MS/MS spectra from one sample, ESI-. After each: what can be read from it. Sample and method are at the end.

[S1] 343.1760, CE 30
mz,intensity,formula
59.0139,100,C2H3O2-
87.0089,35,C3H3O3-
113.8506,32,
127.0396,30,C6H7O3-
139.0772,35,C8H11O2-
217.2075,30,
292.1888,32,
Best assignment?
Best ion formula, uncertain: C17H27O7-. The spectrum may be mixed. Eluted at 279 s.

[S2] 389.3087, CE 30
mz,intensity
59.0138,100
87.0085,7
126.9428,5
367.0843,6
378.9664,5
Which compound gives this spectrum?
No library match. Ranked ion formulas (unconfirmed): C22H45O3S- (score 0.11, explains 64%). The spectrum may be mixed. Eluted at 279 s.

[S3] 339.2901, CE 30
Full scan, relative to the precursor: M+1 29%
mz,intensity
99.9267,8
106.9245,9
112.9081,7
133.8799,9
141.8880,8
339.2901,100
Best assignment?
Best ion formula, uncertain: C21H39O3-. A better scan would help confirm this. Eluted at 279 s.

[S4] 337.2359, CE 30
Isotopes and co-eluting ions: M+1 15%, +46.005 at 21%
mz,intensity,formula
59.0137,9,C2H3O2-
255.2326,100,C16H31O2- loss of C2H3NaO2
302.1573,6,
337.2352,16,C18H34NaO4- precursor
Identity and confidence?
Best ion formula, uncertain: C18H34NaO4-. Another ion of the same compound would help confirm this. Eluted at 279 s.

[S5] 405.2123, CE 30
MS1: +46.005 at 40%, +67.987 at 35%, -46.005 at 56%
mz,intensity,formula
59.0137,100,C2H3O2-
84.8942,20,
97.0654,20,C6H9O-
264.0900,17,
267.2369,20,
Which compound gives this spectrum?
Best ion formula, uncertain: C19H33O9-. Eluted at 279 s.

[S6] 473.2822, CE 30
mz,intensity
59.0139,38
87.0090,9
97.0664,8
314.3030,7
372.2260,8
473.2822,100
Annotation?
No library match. Formula: undetermined. The spectrum may be mixed. Eluted at 279 s.

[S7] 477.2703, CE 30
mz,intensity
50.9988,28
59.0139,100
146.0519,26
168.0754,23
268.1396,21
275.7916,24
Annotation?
Best ion formula, uncertain: C23H41O10-. Another ion of the same compound would help confirm this. The spectrum may be mixed. Eluted at 279 s.

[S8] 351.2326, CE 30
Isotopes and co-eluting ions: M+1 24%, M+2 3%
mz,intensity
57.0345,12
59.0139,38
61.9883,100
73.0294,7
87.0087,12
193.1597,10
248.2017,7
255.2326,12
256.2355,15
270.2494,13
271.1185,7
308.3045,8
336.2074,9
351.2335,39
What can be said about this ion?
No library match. Formula: undetermined. Eluted at 280 s.

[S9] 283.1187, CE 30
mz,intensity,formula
83.0501,70,C5H7O-
99.0451,100,C5H7O2-
161.8479,45,
Best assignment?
Best ion formula, uncertain: C14H19O6-. The spectrum may be mixed. Eluted at 280 s.

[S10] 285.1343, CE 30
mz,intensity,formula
59.0138,100,C2H3O2-
62.9392,43,
87.0088,82,C3H3O3-
121.0297,51,C7H5O2-
285.1348,51,C14H21O6- precursor
Identity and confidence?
Best ion formula, uncertain: C14H21O6-. The spectrum may be mixed. Eluted at 280 s.

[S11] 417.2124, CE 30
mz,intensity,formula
59.0138,100,C2H3O2-
72.9128,5,
87.0090,6,C3H3O3-
406.6638,6,
Identity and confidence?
Best ion formula, uncertain: C20H33O9-. The spectrum may be mixed. Eluted at 280 s.

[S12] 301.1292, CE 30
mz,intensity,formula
59.0138,100,C2H3O2-
75.0257,16,
113.0607,19,C6H9O2-
Best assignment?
Best ion formula, uncertain: C14H21O7-. The spectrum may be mixed. Eluted at 280 s.

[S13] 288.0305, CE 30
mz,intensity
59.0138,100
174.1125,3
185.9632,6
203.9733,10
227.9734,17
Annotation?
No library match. Ranked ion formulas (unconfirmed): C11H12Cl2N3O2- (score 0.50, explains 92%). The spectrum may be mixed. Eluted at 280 s.

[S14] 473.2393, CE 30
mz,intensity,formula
59.0139,100,C2H3O2-
242.1147,19,
293.1053,18,
293.2491,16,C19H33O2-
342.9002,16,
Identity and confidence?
The ion is C23H37O10-. A better scan would help confirm this. The spectrum may be mixed. Eluted at 281 s.

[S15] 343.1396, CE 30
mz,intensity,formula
59.0139,100,C2H3O2-
87.0093,35,C3H3O3-
97.0655,34,C6H9O-
113.0606,35,C6H9O2-
181.8623,35,
234.2173,36,
Identity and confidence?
Best ion formula, uncertain: C16H23O8-. The spectrum may be mixed. Eluted at 281 s.

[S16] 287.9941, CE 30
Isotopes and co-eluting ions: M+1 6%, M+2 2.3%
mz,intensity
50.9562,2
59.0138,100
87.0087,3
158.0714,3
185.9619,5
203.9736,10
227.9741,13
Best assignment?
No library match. Ranked ion formulas (unconfirmed): C6H11NO8PS- (score 0.26, explains 78%). Precursor loses C2H4O2 to 227.9741. Eluted at 281 s.

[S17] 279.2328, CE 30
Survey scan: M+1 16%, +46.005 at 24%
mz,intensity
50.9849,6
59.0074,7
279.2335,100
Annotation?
Best ion formula, uncertain: C18H31O2-. A better scan would help confirm this. Eluted at 282 s.

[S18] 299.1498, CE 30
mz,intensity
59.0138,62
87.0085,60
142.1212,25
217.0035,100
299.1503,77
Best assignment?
The ion is C15H23O6-. Another ion of the same compound would help confirm this. The spectrum may be mixed. Eluted at 282 s.

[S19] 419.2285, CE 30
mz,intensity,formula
57.0344,35,C3H5O-
59.0137,100,C2H3O2-
61.9884,28,
97.0657,34,C6H9O-
113.0610,22,C6H9O2-
255.2345,34,
260.3180,20,
337.2377,22,
Best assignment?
Best ion formula, uncertain: C20H35O9-. The spectrum may be mixed. Eluted at 282 s.

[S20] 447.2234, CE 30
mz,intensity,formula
59.0139,100,C2H3O2-
87.0087,41,C3H3O3-
140.9012,39,
226.0815,38,
322.2482,45,
Identity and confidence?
Best ion formula, uncertain: C21H35O10-. A better scan would help confirm this. The spectrum may be mixed. Eluted at 282 s.

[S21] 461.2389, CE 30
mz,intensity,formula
57.0349,25,C3H5O-
59.0137,100,C2H3O2-
113.0607,26,C6H9O2-
128.0285,17,
157.0534,19,
403.4062,19,
What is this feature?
The ion is C22H37O10-. A better scan would help confirm this. The spectrum may be mixed. Eluted at 282 s.

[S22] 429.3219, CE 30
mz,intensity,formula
53.9233,7,
59.0138,100,C2H3O2-
74.9105,9,
87.0085,13,C3H3O3-
189.1225,8,
357.8051,9,
393.4125,8,
398.0114,9,
413.1828,8,
What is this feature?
Best ion formula, uncertain: C24H45O6-. The spectrum may be mixed. Eluted at 282 s.

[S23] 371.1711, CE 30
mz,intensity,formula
52.9337,25,
59.0139,100,C2H3O2-
344.6896,24,
Identity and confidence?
The ion is C18H27O8-. A better scan would help confirm this. The spectrum may be mixed. Eluted at 282 s.

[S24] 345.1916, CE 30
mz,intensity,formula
59.0138,100,C2H3O2-
87.0088,26,C3H3O3-
97.0661,18,C6H9O-
137.8384,15,
149.8689,15,
261.2746,14,
336.8168,16,
What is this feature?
Best ion formula, uncertain: C17H29O7-. The spectrum may be mixed. Eluted at 282 s.

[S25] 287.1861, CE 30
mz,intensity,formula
59.0138,100,C2H3O2-
97.0658,5,C6H9O-
99.0450,4,C5H7O2-
125.8633,3,
203.9738,11,
227.9741,14,
Best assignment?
The ion is C15H27O5-. A better scan would help confirm this. The spectrum may be mixed. Eluted at 282 s.

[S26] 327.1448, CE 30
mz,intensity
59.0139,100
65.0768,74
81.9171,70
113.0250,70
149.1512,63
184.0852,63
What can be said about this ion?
Best ion formula, uncertain: C16H23O7-. A better scan would help confirm this. The spectrum may be mixed. Eluted at 282 s.

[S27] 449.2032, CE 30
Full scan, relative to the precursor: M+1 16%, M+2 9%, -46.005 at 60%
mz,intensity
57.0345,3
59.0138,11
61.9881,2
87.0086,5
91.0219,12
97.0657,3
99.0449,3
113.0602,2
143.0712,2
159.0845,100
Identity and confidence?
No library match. Ranked ion formulas (unconfirmed): C21H37O6S2- (score 0.16, explains 90%). Eluted at 283 s.

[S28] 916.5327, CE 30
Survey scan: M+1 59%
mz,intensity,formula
129.0560,14,C6H9O3-
152.9959,16,
168.0443,18,
201.1671,9,
224.0693,11,
257.2279,29,C19H29-
269.2480,13,C17H33O2-
297.1859,16,C20H25O2-
301.2175,100,C20H29O2-
302.2206,14,
315.1961,20,C20H27O3-
365.9373,9,
434.9326,10,
609.6730,8,
Best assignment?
Best ion formula, uncertain: C48H80NNaO12P-. Another ion of the same compound would help confirm this. Eluted at 283 s.

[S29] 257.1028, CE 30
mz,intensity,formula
57.0345,52,C3H5O-
62.9871,36,
73.0297,37,C3H5O2-
87.0088,57,C3H3O3-
153.0925,56,C9H13O2-
201.9094,34,
257.1038,100,C12H17O6- precursor
Identity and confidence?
Best ion formula, uncertain: C12H17O6-. The spectrum may be mixed. Eluted at 283 s.

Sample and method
Source: Caenorhabditis elegans
MS platform: Thermo Orbitrap ID-X Tribrid
Study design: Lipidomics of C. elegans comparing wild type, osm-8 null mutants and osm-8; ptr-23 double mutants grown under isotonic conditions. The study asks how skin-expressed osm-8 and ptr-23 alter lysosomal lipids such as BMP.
Genotype: wild type
Material: whole worms (day 1 adults)
Time: day 1 adult
Method: negative mode lipidomics, C18
Medium: NGM plates with OP50, 51 mM NaCl
Data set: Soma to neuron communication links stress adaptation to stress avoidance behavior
